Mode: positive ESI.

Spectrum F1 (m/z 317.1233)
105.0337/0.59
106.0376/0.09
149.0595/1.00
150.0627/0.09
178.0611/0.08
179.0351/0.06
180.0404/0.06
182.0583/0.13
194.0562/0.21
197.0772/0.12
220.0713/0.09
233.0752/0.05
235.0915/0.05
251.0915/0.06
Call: Ion C14H21O8+, likely [M+H]+ of C14H20O8; structure open. This scan alone may not settle the call. Retention 157 s.
Peak assignments: m/z 105.0337 C7H5O+; m/z 149.0595 C9H9O2+; m/z 251.0915 C13H15O5+ (CH6O3 lost)

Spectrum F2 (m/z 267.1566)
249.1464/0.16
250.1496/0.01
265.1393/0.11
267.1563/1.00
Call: [M+Na]+ of C13H24O4; a weak lead is Brassylic acid, O=C(O)CCCCCCCCCCCC(=O)O or something close to it. Retention 204 s.
Peak assignments: m/z 249.1464 C13H22NaO3+ (H2O lost); m/z 267.1563 C13H24NaO4+ precursor
Candidates for C13H24O4 [M+Na]+, with the chance of each: 0.41 Brassylic acid, O=C(O)CCCCCCCCCCCC(=O)O; 0.03 7-Megastigmene-3,5,6,9-tetraol, CC(O)C=CC1(O)C(C)(C)CC(O)CC1(C)O; 0.56 something else

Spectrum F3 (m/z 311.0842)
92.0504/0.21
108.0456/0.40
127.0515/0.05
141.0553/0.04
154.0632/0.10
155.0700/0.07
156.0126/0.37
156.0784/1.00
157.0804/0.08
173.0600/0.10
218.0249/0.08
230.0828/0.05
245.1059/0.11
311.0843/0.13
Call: Likely Sulfadimethoxine, COc1cc(NS(=O)(=O)c2ccc(N)cc2)nc(OC)n1 (C12H14N4O4S, [M+H]+). Likely class: Benzene and substituted derivatives. This scan alone may not settle the call. Retention 235 s.
Peak assignments: m/z 92.0504 C6H6N+ (piece *c1ccc(N)cc1); m/z 108.0456 C6H6NO+; m/z 127.0515 C5H7N2O2+; m/z 155.0700 C8H11O3+; m/z 156.0126 C6H6NO2S+ (piece *S(=O)(=O)c1ccc(N)cc1); m/z 245.1059 C12H13N4O2+ (H2O2S lost); m/z 311.0843 C12H15N4O4S+ precursor
Candidates for C12H14N4O4S [M+H]+, with the chance of each: 0.73 Sulfadimethoxine, COc1cc(NS(=O)(=O)c2ccc(N)cc2)nc(OC)n1; 0.08 sulphamoprine, COc1cc(OC)nc(NS(=O)(=O)c2ccc(N)cc2)n1; 0.05 Sulfadoxine, COc1ncnc(NS(=O)(=O)c2ccc(N)cc2)c1OC; 0.14 something else

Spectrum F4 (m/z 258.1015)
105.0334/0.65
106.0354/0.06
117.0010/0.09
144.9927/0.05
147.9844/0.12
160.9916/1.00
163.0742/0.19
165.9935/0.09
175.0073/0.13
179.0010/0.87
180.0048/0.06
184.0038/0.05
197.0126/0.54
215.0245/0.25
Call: Reads as metal adduct ion. Retention 273 s.

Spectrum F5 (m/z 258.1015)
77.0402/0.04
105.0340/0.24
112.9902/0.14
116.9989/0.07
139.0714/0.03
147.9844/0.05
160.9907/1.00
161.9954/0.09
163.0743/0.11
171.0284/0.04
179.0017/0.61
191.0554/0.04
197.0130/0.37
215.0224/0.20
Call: Reads as metal adduct ion. Retention 278 s.

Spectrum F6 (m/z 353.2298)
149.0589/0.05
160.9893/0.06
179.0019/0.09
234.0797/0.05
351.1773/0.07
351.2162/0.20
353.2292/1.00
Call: Ion formula probably C18H34NaO5+. This scan alone may not settle the call. Retention 279 s.

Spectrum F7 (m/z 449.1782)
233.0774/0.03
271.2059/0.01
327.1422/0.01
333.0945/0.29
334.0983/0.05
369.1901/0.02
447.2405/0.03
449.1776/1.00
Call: Ion formula probably C21H30NaO9+. This scan alone may not settle the call. Retention 299 s.
Peak assignments: m/z 233.0774 C11H14NaO4+; m/z 333.0945 C15H18NaO7+; m/z 449.1776 C21H30NaO9+ precursor

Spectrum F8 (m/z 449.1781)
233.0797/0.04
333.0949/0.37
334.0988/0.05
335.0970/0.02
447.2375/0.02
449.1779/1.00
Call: Ion formula probably C21H30NaO9+. This scan alone may not settle the call. Retention 300 s.
Peak assignments: m/z 333.0949 C15H18NaO7+; m/z 449.1779 C21H30NaO9+ precursor

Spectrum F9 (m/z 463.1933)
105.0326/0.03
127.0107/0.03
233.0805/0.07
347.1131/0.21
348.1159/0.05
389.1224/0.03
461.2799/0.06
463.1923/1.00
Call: Ion C22H32NaO9+, likely [M+Na]+ of C22H32O9; structure open. This scan alone may not settle the call. Retention 315 s.
Peak assignments: m/z 347.1131 C16H20NaO7+; m/z 389.1224 C18H22NaO8+ (C4H10O lost); m/z 463.1923 C22H32NaO9+ precursor

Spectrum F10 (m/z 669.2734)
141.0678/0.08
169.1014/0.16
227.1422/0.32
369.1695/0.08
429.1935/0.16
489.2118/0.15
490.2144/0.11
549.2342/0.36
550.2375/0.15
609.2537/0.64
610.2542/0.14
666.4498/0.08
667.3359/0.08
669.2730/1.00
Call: Ion C30H46NaO15+, likely [M+Na]+ of C30H46O15; structure open. This scan alone may not settle the call. Retention 315 s.
Peak assignments: m/z 169.1014 C13H13+; m/z 369.1695 C20H26NaO5+; m/z 489.2118 C24H34NaO9+; m/z 609.2537 C28H42NaO13+ (C2H4O2 lost); m/z 669.2730 C30H46NaO15+ precursor

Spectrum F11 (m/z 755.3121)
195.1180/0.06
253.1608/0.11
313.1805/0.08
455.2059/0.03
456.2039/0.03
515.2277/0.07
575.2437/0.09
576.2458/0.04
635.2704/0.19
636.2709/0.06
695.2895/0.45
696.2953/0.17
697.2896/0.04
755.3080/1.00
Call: Ion formula probably C34H52NaO17+. Retention 326 s.
Peak assignments: m/z 195.1180 C15H15+; m/z 253.1608 C18H21O+; m/z 575.2437 C28H40NaO11+; m/z 695.2895 C32H48NaO15+ (C2H4O2 lost); m/z 755.3080 C34H52NaO17+ precursor

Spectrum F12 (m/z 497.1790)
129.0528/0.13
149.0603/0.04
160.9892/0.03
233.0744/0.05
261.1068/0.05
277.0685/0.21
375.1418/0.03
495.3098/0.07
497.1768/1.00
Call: Ion C25H30NaO9+, likely [M+Na]+ of C25H30O9; structure open. Likely class: Benzene and substituted derivatives. This scan alone may not settle the call. Retention 330 s.
Peak assignments: m/z 129.0528 C4H10NaO3+; m/z 149.0603 C9H9O2+; m/z 497.1768 C25H30NaO9+ precursor

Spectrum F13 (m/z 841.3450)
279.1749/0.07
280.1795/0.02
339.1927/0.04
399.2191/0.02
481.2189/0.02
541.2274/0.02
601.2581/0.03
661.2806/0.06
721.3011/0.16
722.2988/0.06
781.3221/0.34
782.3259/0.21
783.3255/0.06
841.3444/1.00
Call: Precursor loses C2H4O2 to 781.3221, C6H12O6 to 661.2806. Retention 335 s.

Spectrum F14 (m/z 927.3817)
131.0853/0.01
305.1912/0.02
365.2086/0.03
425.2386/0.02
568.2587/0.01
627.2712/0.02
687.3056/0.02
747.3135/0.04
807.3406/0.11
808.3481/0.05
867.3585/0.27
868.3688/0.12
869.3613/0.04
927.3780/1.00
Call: Precursor loses C2H4O2 to 867.3585, C6H12O6 to 747.3135. Retention 347 s.

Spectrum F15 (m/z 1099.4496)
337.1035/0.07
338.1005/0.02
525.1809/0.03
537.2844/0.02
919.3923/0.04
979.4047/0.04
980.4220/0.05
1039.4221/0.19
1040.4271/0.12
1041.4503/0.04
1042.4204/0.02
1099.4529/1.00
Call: Precursor loses C2H4O2 to 1039.4221, C6H12O6 to 919.3923. Retention 364 s.

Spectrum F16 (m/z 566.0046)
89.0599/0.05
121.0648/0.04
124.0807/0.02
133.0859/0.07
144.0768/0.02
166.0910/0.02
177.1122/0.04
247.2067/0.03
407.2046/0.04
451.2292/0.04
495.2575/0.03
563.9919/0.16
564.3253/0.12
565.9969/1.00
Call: Fragments with one fitting formula: 89.0599 C4H9O2+. Often a marker: 89.0599 (polyethylene glycol unit); isomers are possible. Retention 404 s.

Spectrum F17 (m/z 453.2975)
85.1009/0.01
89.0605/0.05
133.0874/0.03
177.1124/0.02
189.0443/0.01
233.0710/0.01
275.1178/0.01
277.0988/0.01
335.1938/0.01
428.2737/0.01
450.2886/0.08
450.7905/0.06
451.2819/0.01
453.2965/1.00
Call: Fragments with one fitting formula: 89.0605 C4H9O2+, 85.1009 C6H13+. Often a marker: 89.0605 (polyethylene glycol unit); isomers are possible. Retention 423 s.

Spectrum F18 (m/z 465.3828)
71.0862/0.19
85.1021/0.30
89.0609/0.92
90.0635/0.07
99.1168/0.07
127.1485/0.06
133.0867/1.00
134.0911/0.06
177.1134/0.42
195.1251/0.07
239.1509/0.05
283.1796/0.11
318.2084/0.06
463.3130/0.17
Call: [M+H]+ of C25H52O7; a weak lead is CCCCCCCCCCCCCOCCOCCOCCOCCOCCOCCO or something close to it. Likely class: Organooxygen compounds. Retention 434 s.
Peak assignments: m/z 71.0862 C5H11+; m/z 85.1021 C6H13+; m/z 99.1168 C7H15+; m/z 127.1485 C9H19+; m/z 195.1251 C8H19O5+; m/z 239.1509 C10H23O6+
Candidates for C25H52O7 [M+H]+, with the chance of each: 0.42 CCCCCCCCCCCCCOCCOCCOCCOCCOCCOCCO; 0.05 CC(C)CCCCCCCCCCOCCOCCOCCOCCOCCOCCO; 0.53 something else

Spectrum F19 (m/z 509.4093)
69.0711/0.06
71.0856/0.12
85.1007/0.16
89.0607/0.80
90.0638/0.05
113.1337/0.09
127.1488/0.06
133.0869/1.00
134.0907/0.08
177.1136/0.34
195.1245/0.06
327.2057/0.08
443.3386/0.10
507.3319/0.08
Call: Ion C27H57O8+, likely [M+H]+ of C27H56O8; structure open. This scan alone may not settle the call. Retention 434 s.
Peak assignments: m/z 69.0711 C5H9+; m/z 71.0856 C5H11+; m/z 85.1007 C6H13+; m/z 113.1337 C8H17+; m/z 127.1488 C9H19+; m/z 195.1245 C8H19O5+; m/z 327.2057 C14H31O8+; m/z 443.3386 C25H47O6+ (C2H10O2 lost)
Candidates for C27H56O8 [M+H]+, with the chance of each: 0.14 CCCCCCCCCCCCCOCCOCCOCCOCCOCCOCCOCCO; 0.06 CCCCCCCCCCCC(C)OCCOCCOCCOCCOCCOCCOCCO (in silico); 0.03 CC(C)CCCCCCCCCCOCCOCCOCCOCCOCCOCCOCCO; 0.77 something else

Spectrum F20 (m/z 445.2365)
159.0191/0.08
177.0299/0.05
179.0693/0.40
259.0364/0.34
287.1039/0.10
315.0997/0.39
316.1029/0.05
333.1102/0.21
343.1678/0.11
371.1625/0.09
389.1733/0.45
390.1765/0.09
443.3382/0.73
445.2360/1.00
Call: Ion formula probably C20H39NaO7P+. This scan alone may not settle the call. Retention 442 s.
Peak assignments: m/z 259.0364 C8H13NaO6P+; m/z 287.1039 C11H21NaO5P+; m/z 315.0997 C12H21NaO6P+; m/z 333.1102 C12H23NaO7P+; m/z 371.1625 C16H29NaO6P+ (C4H10O lost); m/z 389.1733 C16H31NaO7P+ (C4H8 lost); m/z 445.2360 C20H39NaO7P+ precursor

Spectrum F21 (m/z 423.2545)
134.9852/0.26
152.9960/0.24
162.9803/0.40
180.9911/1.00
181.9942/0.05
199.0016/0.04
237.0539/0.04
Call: [M+H]+ of C20H39O7P; best candidate, uncertain: dibutyl 2-dibutoxyphosphorylbutanedioate, CCCCOC(=O)CC(C(=O)OCCCC)P(=O)(OCCCC)OCCCC. Likely class: Organic phosphonic acids and derivatives. Retention 442 s.
Peak assignments: m/z 134.9852 C3H4O4P+; m/z 152.9960 C3H6O5P+; m/z 162.9803 C4H4O5P+; m/z 180.9911 C4H6O6P+
Candidates for C20H39O7P [M+H]+, with the chance of each: 0.64 dibutyl 2-dibutoxyphosphorylbutanedioate, CCCCOC(=O)CC(C(=O)OCCCC)P(=O)(OCCCC)OCCCC; 0.36 something else

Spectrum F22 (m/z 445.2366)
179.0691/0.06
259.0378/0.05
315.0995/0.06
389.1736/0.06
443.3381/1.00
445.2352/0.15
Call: Ion formula probably C20H39NaO7P+. This scan alone may not settle the call. Some main peaks are unassigned, so the spectrum may be mixed. Retention 443 s.

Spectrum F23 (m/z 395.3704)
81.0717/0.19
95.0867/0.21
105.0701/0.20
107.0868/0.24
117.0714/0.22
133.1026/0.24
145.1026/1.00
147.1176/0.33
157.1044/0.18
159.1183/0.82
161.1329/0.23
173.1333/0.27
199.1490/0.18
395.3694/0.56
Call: Ion formula probably C29H47+. Likely class: Steroids and steroid derivatives. Retention 457 s.
Peak assignments: m/z 81.0717 C6H9+; m/z 95.0867 C7H11+; m/z 105.0701 C8H9+; m/z 107.0868 C8H11+; m/z 117.0714 C9H9+; m/z 133.1026 C10H13+; m/z 145.1026 C11H13+; m/z 147.1176 C11H15+; m/z 159.1183 C12H15+; m/z 161.1329 C12H17+; m/z 173.1333 C13H17+; m/z 199.1490 C15H19+; m/z 395.3694 C29H47+ precursor
Candidates, with the chance of each: 0.19 Ikshusterol, CCC(CCC(C)C1CCC2C3C(O)C=C4CC(O)CCC4(C)C3CCC12C)C(C)C as [M+H-2H2O]+; 0.04 Stigmast-4-ene-3,6-diol, CCC(CCC(C)C1CCC2C3CC(O)C4=CC(O)CCC4(C)C3CCC12C)C(C)C as [M+H-2H2O]+; 0.04 CCC(CCC(C)C1CCC2C3C=CC4=CC=CCC4(C)C3CCC12C)C(C)C as [M+H]+; 0.73 something else

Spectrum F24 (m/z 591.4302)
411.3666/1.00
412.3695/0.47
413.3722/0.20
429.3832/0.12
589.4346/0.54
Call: Ion C35H59O7+, likely [M+H]+ of C35H58O7; structure open. This scan alone may not settle the call. Retention 472 s.
Peak assignments: m/z 411.3666 C29H47O+
Candidates for C35H58O7 [M+H]+, with the chance of each: 0.33 CCC(CCC(C)C1CCC2C3C(=O)C=C4CC(OC5OC(CO)C(O)C(O)C5O)CCC4(C)C3CCC12C)C(C)C; 0.67 something else

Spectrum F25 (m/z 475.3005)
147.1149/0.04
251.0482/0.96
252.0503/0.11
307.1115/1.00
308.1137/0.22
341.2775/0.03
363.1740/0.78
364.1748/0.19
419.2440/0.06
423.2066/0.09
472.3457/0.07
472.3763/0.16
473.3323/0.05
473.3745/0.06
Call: Ion C28H44O4P+, likely [M+H]+ of C28H43O4P; structure open. Retention 473 s.
Peak assignments: m/z 307.1115 C16H20O4P+; m/z 363.1740 C20H28O4P+
Candidates for C28H43O4P [M+H]+, with the chance of each: 0.30 bis(2,4-ditert-butylphenyl) hydrogen phosphate, CC(C)(C)c1ccc(OP(=O)(O)Oc2ccc(C(C)(C)C)cc2C(C)(C)C)c(C(C)(C)C)c1; 0.07 bis(2,6-ditert-butylphenyl) hydrogen phosphate, CC(C)(C)c1cccc(C(C)(C)C)c1OP(=O)(O)Oc1c(C(C)(C)C)cccc1C(C)(C)C; 0.04 CC(C)(C)CC(C)(C)c1ccc(OP(=O)(O)Oc2ccc(C(C)(C)CC(C)(C)C)cc2)cc1; 0.03 bis(3,5-ditert-butylphenyl) hydrogen phosphate, CC(C)(C)c1cc(OP(=O)(O)Oc2cc(C(C)(C)C)cc(C(C)(C)C)c2)cc(C(C)(C)C)c1; 0.56 something else

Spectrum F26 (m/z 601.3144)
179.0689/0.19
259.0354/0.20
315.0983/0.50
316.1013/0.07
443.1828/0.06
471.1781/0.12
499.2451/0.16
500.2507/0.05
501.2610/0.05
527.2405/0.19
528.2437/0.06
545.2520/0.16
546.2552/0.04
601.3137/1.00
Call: Ion C28H51NaO10P+, likely [M+Na]+ of C28H51O10P; structure open. This scan alone may not settle the call. Retention 486 s.
Peak assignments: m/z 443.1828 C19H33NaO8P+; m/z 471.1781 C20H33NaO9P+; m/z 527.2405 C24H41NaO9P+ (C4H10O lost); m/z 545.2520 C24H43NaO10P+ (C4H8 lost); m/z 601.3137 C28H51NaO10P+ precursor

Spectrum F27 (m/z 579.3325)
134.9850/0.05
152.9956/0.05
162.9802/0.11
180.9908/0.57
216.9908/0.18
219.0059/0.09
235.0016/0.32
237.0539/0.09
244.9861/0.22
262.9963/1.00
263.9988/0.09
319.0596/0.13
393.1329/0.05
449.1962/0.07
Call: Ion formula probably C28H52O10P+. This scan alone may not settle the call. Retention 488 s.
Peak assignments: m/z 134.9850 C3H4O4P+; m/z 152.9956 C3H6O5P+; m/z 162.9802 C4H4O5P+; m/z 180.9908 C4H6O6P+; m/z 216.9908 C7H6O6P+; m/z 244.9861 C8H6O7P+; m/z 393.1329 C16H26O9P+; m/z 449.1962 C20H34O9P+
Candidates for C28H51O10P [M+H]+, with the chance of each: 0.11 CCCCOC(=O)CC(C(=O)OCCCC)P(=O)(OCCCC)C(CC(=O)OCCCC)C(=O)OCCCC (in silico); 0.89 something else

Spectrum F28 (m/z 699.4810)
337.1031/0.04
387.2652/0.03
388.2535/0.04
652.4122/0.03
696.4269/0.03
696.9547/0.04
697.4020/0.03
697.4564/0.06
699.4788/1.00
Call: Ion formula probably C40H68NaO8+. This scan alone may not settle the call. Retention 529 s.

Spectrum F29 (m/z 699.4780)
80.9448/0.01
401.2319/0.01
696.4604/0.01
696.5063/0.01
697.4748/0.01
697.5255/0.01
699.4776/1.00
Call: Ion formula probably C40H68NaO8+. This scan alone may not settle the call. Retention 532 s.

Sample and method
Organism or sample type: Homo sapiens
MS platform: maXis
Run details: treatment: before probiotic supplement; clinical group: pregnant; method: C18 RP-UHPLC, positive, Bruker maXis Impact; material: rectal swab
Data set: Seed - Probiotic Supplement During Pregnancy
